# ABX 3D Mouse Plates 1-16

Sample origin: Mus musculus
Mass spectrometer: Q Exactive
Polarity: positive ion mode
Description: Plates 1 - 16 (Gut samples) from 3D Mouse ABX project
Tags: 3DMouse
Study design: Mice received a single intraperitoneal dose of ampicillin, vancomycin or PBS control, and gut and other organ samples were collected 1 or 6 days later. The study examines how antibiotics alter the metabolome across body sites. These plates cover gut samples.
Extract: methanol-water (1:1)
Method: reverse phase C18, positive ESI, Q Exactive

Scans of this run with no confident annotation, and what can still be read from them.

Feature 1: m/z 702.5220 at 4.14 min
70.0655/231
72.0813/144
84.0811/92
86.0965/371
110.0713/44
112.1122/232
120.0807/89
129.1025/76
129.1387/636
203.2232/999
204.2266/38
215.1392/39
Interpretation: Low-mass fragments fit 129.1387 C7H17N2+, 120.0807 C8H10N+, 112.1122 C7H14N+, 86.0965 C5H12N+, 84.0811 C5H10N+, 72.0813 C4H10N+, 70.0655 C4H8N+. Possible markers: 86.0965 (leucine or isoleucine immonium), 70.0655 (proline immonium). Formula: undetermined. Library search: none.

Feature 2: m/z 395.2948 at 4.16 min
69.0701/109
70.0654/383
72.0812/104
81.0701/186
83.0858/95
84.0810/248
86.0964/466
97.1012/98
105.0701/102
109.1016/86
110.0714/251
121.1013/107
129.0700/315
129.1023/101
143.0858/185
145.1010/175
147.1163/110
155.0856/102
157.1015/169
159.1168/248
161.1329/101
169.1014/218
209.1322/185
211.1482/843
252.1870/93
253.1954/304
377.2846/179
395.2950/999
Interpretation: Precursor loses H2O to 377.2846. Low-mass fragments fit 169.1014 C13H13+, 161.1329 C12H17+, 159.1168 C12H15+, 157.1015 C12H13+, 155.0856 C12H11+, 145.1010 C11H13+, 143.0858 C11H11+, 129.0700 C10H9+, 121.1013 C9H13+, 110.0714 C5H8N3+, 109.1016 C8H13+, 105.0701 C8H9+, 97.1012 C7H13+, 86.0964 C5H12N+, 84.0810 C5H10N+, 83.0858 C6H11+, 81.0701 C6H9+, 72.0812 C4H10N+, 70.0654 C4H8N+, 69.0701 C5H9+. Possible markers: 110.0714 (histidine immonium), 86.0964 (leucine or isoleucine immonium), 84.0810 (lysine or pipecolate immonium). Formula: undetermined. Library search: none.

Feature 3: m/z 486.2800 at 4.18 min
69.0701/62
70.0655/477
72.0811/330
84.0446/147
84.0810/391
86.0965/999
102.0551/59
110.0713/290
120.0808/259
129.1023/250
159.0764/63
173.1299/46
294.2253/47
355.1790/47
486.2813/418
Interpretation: Low-mass fragments fit 159.0764 C6H11N2O3+, 120.0808 C8H10N+, 110.0713 C5H8N3+, 102.0551 C4H8NO2+, 86.0965 C5H12N+, 84.0810 C5H10N+, 84.0446 C4H6NO+, 72.0811 C4H10N+, 70.0655 C4H8N+, 69.0701 C5H9+. Possible markers: 120.0808 (phenylalanine immonium), 110.0713 (histidine immonium), 86.0965 (leucine or isoleucine immonium). Ranked ion formulas (unconfirmed): C23H40N3O8+, score 0.20. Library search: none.

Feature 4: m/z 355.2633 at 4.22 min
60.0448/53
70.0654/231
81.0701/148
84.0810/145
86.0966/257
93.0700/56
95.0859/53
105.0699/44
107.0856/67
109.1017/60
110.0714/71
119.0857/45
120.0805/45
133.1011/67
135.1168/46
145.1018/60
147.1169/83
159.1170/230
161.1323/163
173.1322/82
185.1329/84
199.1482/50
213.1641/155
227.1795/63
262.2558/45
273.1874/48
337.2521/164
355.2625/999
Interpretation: Precursor loses H2O to 337.2521. Low-mass fragments fit 173.1322 C13H17+, 161.1323 C12H17+, 159.1170 C12H15+, 147.1169 C11H15+, 145.1018 C11H13+, 135.1168 C10H15+, 133.1011 C10H13+, 120.0805 C8H10N+, 119.0857 C9H11+, 110.0714 C5H8N3+, 109.1017 C8H13+, 107.0856 C8H11+, 105.0699 C8H9+, 95.0859 C7H11+, 93.0700 C7H9+, 86.0966 C5H12N+, 84.0810 C5H10N+, 81.0701 C6H9+, 70.0654 C4H8N+, 60.0448 C2H6NO+. Possible markers: 120.0805 (phenylalanine immonium), 110.0714 (histidine immonium), 86.0966 (leucine or isoleucine immonium). Formula: undetermined. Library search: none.

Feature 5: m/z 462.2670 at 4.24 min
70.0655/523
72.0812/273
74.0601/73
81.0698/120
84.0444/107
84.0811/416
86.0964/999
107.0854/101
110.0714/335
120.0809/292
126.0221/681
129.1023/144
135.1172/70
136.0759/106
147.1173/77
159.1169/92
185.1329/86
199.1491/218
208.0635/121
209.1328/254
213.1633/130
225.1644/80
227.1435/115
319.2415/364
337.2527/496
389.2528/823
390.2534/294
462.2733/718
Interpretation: Low-mass fragments fit 159.1169 C12H15+, 147.1173 C11H15+, 136.0759 C8H10NO+, 135.1172 C10H15+, 120.0809 C8H10N+, 110.0714 C5H8N3+, 107.0854 C8H11+, 86.0964 C5H12N+, 84.0811 C5H10N+, 84.0444 C4H6NO+, 81.0698 C6H9+, 74.0601 C3H8NO+, 72.0812 C4H10N+, 70.0655 C4H8N+. Possible markers: 120.0809 (phenylalanine immonium), 110.0714 (histidine immonium), 86.0964 (leucine or isoleucine immonium). Formula: undetermined. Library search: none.

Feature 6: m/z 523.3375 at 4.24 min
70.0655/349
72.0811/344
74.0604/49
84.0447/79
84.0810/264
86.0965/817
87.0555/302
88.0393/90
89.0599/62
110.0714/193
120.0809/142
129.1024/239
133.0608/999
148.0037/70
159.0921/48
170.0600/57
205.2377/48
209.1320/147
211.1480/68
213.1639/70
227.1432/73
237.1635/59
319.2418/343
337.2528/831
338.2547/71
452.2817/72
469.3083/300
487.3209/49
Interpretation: [M+H]+ of C28H46N2O7; probably Asn-CA, CC(CCC(=O)NC(CC(N)=O)C(=O)O)C1CCC2C3C(O)CC4CC(O)CCC4(C)C3CC(O)C12C or a near isomer. Likely class: Steroids and steroid derivatives.
Peaks:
- 237.1635 = C18H21+
- 227.1432 = C16H19O+
- 213.1639 = C16H21+
- 211.1480 = C16H19+
- 209.1320 = C16H17+
- 170.0600 = C11H8NO+
- 159.0921 = C10H11N2+
- 133.0608 = C4H9N2O3+
- 120.0809 = C8H10N+
- 88.0393 = C3H6NO2+
- 87.0555 = C3H7N2O+
- 86.0965 = C5H12N+
- 84.0810 = C5H10N+
- 84.0447 = C4H6NO+
- 74.0604 = C3H8NO+
- 72.0811 = C4H10N+
- 70.0655 = C4H8N+
Possible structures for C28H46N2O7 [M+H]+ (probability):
- Asn-CA, CC(CCC(=O)NC(CC(N)=O)C(=O)O)C1CCC2C3C(O)CC4CC(O)CCC4(C)C3CC(O)C12C (22%)
- not listed (78%)

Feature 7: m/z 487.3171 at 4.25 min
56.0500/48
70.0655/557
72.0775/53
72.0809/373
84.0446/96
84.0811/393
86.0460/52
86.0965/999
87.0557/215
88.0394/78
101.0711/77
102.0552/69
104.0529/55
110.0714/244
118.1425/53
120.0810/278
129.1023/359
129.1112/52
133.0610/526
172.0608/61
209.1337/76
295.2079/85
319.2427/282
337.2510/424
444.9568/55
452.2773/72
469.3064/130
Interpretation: Tentatively Asn-CA, CC(CCC(=O)NC(CC(N)=O)C(=O)O)C1CCC2C3C(O)CC4CC(O)CCC4(C)C3CC(O)C12C (C28H46N2O7, [M+H-2H2O]+). Likely class: Steroids and steroid derivatives. A better scan would help confirm this.
Peaks:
- 469.3064 = C28H41N2O4+ (H2O lost)
- 319.2427 = C24H31+
- 209.1337 = C16H17+
- 172.0608 = C7H10NO4+
- 133.0610 = C4H9N2O3+
- 120.0810 = C8H10N+
- 102.0552 = C4H8NO2+
- 101.0711 = C4H9N2O+
- 88.0394 = C3H6NO2+
- 87.0557 = C3H7N2O+
- 86.0965 = C5H12N+
- 84.0811 = C5H10N+
- 84.0446 = C4H6NO+
- 72.0809 = C4H10N+
- 70.0655 = C4H8N+
- 56.0500 = C3H6N+
Possible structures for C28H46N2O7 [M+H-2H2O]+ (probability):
- Asn-CA, CC(CCC(=O)NC(CC(N)=O)C(=O)O)C1CCC2C3C(O)CC4CC(O)CCC4(C)C3CC(O)C12C (54%)
- not listed (46%)

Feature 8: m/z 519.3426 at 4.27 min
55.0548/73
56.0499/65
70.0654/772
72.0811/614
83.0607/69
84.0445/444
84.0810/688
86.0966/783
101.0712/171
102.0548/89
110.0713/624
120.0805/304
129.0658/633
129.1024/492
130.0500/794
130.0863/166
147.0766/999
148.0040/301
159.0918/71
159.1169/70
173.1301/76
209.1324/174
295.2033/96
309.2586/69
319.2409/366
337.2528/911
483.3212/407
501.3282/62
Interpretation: Tentatively Gln-CA, CC(CCC(=O)NC(CCC(N)=O)C(=O)O)C1CCC2C3C(O)CC4CC(O)CCC4(C)C3CC(O)C12C or a related isomer (C29H48N2O7, [M+H-H2O]+). Likely class: Steroids and steroid derivatives.
Peaks:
- 483.3212 = C29H43N2O4+ (2 H2O lost)
- 337.2528 = C24H33O+
- 309.2586 = C23H33+
- 209.1324 = C16H17+
- 159.1169 = C12H15+
- 159.0918 = C10H11N2+
- 147.0766 = C5H11N2O3+
- 130.0863 = C6H12NO2+
- 130.0500 = C5H8NO3+
- 129.0658 = C5H9N2O2+
- 120.0805 = C8H10N+
- 102.0548 = C4H8NO2+
- 101.0712 = C4H9N2O+
- 86.0966 = C5H12N+
- 84.0810 = C5H10N+
- 84.0445 = C4H6NO+
- 83.0607 = C4H7N2+
- 72.0811 = C4H10N+
- 70.0654 = C4H8N+
- 56.0499 = C3H6N+
- 55.0548 = C4H7+
